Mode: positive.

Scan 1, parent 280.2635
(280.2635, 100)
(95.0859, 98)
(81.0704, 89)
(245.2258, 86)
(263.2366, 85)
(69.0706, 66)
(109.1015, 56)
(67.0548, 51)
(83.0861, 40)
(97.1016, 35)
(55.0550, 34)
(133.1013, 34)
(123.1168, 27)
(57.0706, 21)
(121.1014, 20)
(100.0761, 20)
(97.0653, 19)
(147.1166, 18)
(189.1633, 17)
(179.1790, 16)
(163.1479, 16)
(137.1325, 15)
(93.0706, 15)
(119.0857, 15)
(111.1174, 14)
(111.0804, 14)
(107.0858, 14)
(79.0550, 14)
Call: Tentatively the lipid FA 18:2 amide (C18H33NO, [M+H]+). Confidence 0.65. CE 30.
Peak formulas, by exact mass: 55.0550 C4H7+; 57.0706 C4H9+; 67.0548 C5H7+; 69.0706 C5H9+; 79.0550 C6H7+; 81.0704 C6H9+; 83.0861 C6H11+; 93.0706 C7H9+; 95.0859 C7H11+; 97.0653 C6H9O+; 97.1016 C7H13+; 100.0761 C5H10NO+; 107.0858 C8H11+; 109.1015 C8H13+; 111.0804 C7H11O+; 111.1174 C8H15+; 119.0857 C9H11+; 121.1014 C9H13+; 123.1168 C9H15+; 133.1013 C10H13+; 137.1325 C10H17+; 147.1166 C11H15+; 163.1479 C12H19+; 280.2635 C18H34NO+ precursor

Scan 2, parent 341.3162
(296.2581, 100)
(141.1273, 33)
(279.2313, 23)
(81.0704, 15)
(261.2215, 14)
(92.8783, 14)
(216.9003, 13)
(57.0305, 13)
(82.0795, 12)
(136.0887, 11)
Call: Precursor loses C2H7N to 296.2581. By mass alone: 81.0704 C6H9+. CE 30.

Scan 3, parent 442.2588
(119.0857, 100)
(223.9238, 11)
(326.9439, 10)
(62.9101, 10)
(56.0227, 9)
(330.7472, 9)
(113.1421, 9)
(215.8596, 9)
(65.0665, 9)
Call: By mass alone: 119.0857 C9H11+. Ranked ion formulas (unconfirmed): C26H36NO5+, score 0.11. CE 30.

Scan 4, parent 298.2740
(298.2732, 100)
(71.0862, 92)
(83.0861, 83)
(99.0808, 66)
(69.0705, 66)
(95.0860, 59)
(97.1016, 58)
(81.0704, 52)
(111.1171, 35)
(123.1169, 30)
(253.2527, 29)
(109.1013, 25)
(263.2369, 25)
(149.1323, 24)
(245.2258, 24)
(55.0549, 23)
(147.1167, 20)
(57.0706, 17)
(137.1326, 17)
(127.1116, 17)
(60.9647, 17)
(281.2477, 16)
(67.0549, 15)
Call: Precursor loses NH3 to 281.2477, H2O + NH3 to 263.2369, CH3NO to 253.2527. Ranked ion formulas (unconfirmed): C18H36NO2+, score 0.90. Under C18H36NO2+: peaks explained: 281.2477 C18H33O2+, 263.2369 C18H31O+, 253.2527 C17H33O+, 149.1323 C11H17+, 147.1167 C11H15+, 137.1326 C10H17+, 127.1116 C8H15O+, 123.1169 C9H15+, 111.1171 C8H15+, 109.1013 C8H13+, 99.0808 C6H11O+, 97.1016 C7H13+, 95.0860 C7H11+, 83.0861 C6H11+, 81.0704 C6H9+, 71.0862 C5H11+, 69.0705 C5H9+, 67.0549 C5H7+, 57.0706 C4H9+, 55.0549 C4H7+. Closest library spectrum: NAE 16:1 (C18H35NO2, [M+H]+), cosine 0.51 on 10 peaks; too weak to name it. CE 30.

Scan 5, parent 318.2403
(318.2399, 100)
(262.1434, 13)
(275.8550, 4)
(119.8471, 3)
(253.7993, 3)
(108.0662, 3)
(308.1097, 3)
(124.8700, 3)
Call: Composition C18H33NNaO2+; not identified further. This ion alone may not settle the call. CE 30.

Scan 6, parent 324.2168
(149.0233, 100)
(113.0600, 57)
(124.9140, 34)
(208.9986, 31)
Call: Best ion formula, uncertain: C18H30NO4+. Class: Benzene and substituted derivatives. Confidence 0.81. CE 30.
Peak formulas, by exact mass: 113.0600 C6H9O2+; 149.0233 C8H5O3+

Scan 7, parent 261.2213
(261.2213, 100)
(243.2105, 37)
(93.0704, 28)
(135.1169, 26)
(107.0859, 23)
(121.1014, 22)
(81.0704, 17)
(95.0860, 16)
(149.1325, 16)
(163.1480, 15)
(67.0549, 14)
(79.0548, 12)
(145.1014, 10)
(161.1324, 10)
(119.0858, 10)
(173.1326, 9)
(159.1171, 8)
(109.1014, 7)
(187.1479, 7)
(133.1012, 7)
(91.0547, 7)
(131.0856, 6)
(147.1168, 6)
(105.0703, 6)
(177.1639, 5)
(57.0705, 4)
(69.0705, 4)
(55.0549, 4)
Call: Composition C18H29O+; not identified further. Confidence 1.00. CE 30.
Peak formulas, by exact mass: 55.0549 C4H7+; 57.0705 C4H9+; 67.0549 C5H7+; 69.0705 C5H9+; 79.0548 C6H7+; 81.0704 C6H9+; 91.0547 C7H7+; 93.0704 C7H9+; 95.0860 C7H11+; 105.0703 C8H9+; 107.0859 C8H11+; 109.1014 C8H13+; 119.0858 C9H11+; 121.1014 C9H13+; 131.0856 C10H11+; 133.1012 C10H13+; 135.1169 C10H15+; 145.1014 C11H13+; 147.1168 C11H15+; 149.1325 C11H17+; 159.1171 C12H15+; 161.1324 C12H17+; 163.1480 C12H19+; 173.1326 C13H17+; 177.1639 C13H21+; 187.1479 C14H19+; 261.2213 C18H29O+ precursor

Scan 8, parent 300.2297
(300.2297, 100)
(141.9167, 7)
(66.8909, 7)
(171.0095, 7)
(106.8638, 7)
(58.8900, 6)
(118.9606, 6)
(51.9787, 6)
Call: Composition C18H31NNaO+; not identified further. This ion alone may not settle the call. CE 30.

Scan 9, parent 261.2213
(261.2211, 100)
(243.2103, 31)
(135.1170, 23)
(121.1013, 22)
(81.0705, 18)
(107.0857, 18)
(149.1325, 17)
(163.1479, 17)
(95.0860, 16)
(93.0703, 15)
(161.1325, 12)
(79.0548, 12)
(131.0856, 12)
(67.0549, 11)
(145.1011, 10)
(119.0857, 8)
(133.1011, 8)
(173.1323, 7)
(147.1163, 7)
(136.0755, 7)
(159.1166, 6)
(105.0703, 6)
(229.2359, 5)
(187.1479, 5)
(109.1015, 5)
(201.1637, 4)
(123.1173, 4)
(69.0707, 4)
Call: By mass alone: 149.1325 C11H17+, 135.1170 C10H15+, 131.0856 C10H11+, 123.1173 C9H15+, 121.1013 C9H13+, 119.0857 C9H11+, 109.1015 C8H13+, 107.0857 C8H11+, 105.0703 C8H9+, 95.0860 C7H11+, 93.0703 C7H9+, 81.0705 C6H9+, 79.0548 C6H7+, 67.0549 C5H7+. CE 30.

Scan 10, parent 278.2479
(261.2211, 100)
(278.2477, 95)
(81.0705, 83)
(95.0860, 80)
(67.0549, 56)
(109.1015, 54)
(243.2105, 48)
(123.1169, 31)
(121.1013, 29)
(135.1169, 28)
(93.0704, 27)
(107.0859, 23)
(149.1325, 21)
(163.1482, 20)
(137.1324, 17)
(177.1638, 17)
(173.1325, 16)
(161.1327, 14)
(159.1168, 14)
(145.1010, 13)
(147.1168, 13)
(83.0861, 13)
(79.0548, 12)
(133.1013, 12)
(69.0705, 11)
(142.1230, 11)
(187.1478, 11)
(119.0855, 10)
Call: Composition C18H32NO+; not identified further. Confidence 0.96. CE 30.
Peak formulas, by exact mass: 67.0549 C5H7+; 69.0705 C5H9+; 79.0548 C6H7+; 81.0705 C6H9+; 83.0861 C6H11+; 93.0704 C7H9+; 95.0860 C7H11+; 107.0859 C8H11+; 109.1015 C8H13+; 119.0855 C9H11+; 121.1013 C9H13+; 123.1169 C9H15+; 133.1013 C10H13+; 135.1169 C10H15+; 137.1324 C10H17+; 142.1230 C8H16NO+; 145.1010 C11H13+; 147.1168 C11H15+; 149.1325 C11H17+; 161.1327 C12H17+; 163.1482 C12H19+; 177.1638 C13H21+; 278.2477 C18H32NO+ precursor

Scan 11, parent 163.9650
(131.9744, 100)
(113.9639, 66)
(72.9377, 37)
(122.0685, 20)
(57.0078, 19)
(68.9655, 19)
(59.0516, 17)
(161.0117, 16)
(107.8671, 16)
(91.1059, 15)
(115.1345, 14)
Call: Reads as inorganic or metal-containing ion. Confidence 0.80. CE 30.

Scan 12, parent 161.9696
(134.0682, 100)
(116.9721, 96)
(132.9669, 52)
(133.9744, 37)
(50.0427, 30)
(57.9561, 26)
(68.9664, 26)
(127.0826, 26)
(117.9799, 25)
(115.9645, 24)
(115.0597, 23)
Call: Reads as inorganic or metal-containing ion. Confidence 0.65. CE 30.

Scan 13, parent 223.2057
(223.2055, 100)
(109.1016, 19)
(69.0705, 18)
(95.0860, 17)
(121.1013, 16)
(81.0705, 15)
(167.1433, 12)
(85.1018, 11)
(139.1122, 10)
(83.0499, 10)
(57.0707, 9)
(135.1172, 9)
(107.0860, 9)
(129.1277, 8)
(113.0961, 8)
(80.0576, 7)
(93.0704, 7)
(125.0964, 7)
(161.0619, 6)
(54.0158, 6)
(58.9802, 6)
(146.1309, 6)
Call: Likely formula C15H26O ([M+H]+, ion C15H27O+). Confidence 0.77. CE 30.
Candidates for C15H26O [M+H]+, with the chance of each: Bisabolol, CC(C)=CCCC(C)(O)C1CC=C(C)CC1 (9%); nerolidol, C=CC(C)(O)CCC=C(C)CCC=C(C)C (5%); CCCCC=CC=CC(=O)CCCCCC (in silico) (3%); not listed (83%)
Peak formulas, by exact mass: 57.0707 C4H9+; 69.0705 C5H9+; 81.0705 C6H9+; 83.0499 C5H7O+; 85.1018 C6H13+; 93.0704 C7H9+; 95.0860 C7H11+; 107.0860 C8H11+; 109.1016 C8H13+; 113.0961 C7H13O+; 121.1013 C9H13+; 125.0964 C8H13O+; 129.1277 C8H17O+; 135.1172 C10H15+; 139.1122 C9H15O+; 167.1433 C11H19O+; 223.2055 C15H27O+ precursor

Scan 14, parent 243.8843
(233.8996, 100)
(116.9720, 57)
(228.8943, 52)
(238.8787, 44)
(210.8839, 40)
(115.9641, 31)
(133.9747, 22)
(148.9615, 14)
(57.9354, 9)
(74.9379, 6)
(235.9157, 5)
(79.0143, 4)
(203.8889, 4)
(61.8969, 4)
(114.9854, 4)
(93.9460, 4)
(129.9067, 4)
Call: Reads as inorganic or metal-containing ion. Confidence 0.80. CE 30.

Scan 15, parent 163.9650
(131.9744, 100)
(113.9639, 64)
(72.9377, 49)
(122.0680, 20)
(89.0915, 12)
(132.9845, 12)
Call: Reads as inorganic or metal-containing ion. Confidence 0.80. CE 30.

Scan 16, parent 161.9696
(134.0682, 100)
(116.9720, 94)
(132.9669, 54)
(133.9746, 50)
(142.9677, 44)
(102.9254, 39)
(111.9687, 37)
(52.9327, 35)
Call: Reads as inorganic or metal-containing ion. Confidence 0.80. CE 30.

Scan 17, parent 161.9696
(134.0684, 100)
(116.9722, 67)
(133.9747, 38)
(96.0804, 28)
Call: Reads as inorganic or metal-containing ion. This scan alone may not settle the call. Confidence 0.78. CE 30.

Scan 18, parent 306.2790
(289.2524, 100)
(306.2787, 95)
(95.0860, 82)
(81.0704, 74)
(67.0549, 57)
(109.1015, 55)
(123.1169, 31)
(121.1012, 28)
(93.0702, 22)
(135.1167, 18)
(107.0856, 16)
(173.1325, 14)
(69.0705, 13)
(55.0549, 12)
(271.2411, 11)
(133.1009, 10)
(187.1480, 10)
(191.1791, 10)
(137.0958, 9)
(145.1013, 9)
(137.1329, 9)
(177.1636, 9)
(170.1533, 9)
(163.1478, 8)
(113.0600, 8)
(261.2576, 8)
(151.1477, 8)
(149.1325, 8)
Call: Composition C20H36NO+; not identified further. Confidence 0.99. CE 30.
Peak formulas, by exact mass: 55.0549 C4H7+; 67.0549 C5H7+; 69.0705 C5H9+; 81.0704 C6H9+; 93.0702 C7H9+; 95.0860 C7H11+; 107.0856 C8H11+; 109.1015 C8H13+; 121.1012 C9H13+; 123.1169 C9H15+; 133.1009 C10H13+; 135.1167 C10H15+; 137.0958 C9H13O+; 137.1329 C10H17+; 145.1013 C11H13+; 149.1325 C11H17+; 151.1477 C11H19+; 163.1478 C12H19+; 177.1636 C13H21+; 191.1791 C14H23+; 261.2576 C19H33+; 306.2787 C20H36NO+ precursor

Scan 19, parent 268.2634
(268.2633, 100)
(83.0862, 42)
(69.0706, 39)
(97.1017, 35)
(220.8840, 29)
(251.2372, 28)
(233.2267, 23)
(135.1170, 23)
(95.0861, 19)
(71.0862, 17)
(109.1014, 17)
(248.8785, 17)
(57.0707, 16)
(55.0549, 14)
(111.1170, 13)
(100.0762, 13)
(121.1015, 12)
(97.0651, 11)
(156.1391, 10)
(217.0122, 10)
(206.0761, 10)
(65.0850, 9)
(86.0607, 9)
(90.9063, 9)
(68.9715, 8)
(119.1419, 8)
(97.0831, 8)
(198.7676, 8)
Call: Tentatively the lipid FA 17:1 amide (C17H33NO, [M+H]+). Confidence 0.59. CE 30.
Peak formulas, by exact mass: 55.0549 C4H7+; 57.0707 C4H9+; 69.0706 C5H9+; 71.0862 C5H11+; 83.0862 C6H11+; 86.0607 C4H8NO+; 95.0861 C7H11+; 97.0651 C6H9O+; 97.1017 C7H13+; 100.0762 C5H10NO+; 109.1014 C8H13+; 111.1170 C8H15+; 121.1015 C9H13+; 135.1170 C10H15+; 156.1391 C9H18NO+; 233.2267 C17H29+; 251.2372 C17H31O+; 268.2633 C17H34NO+ precursor
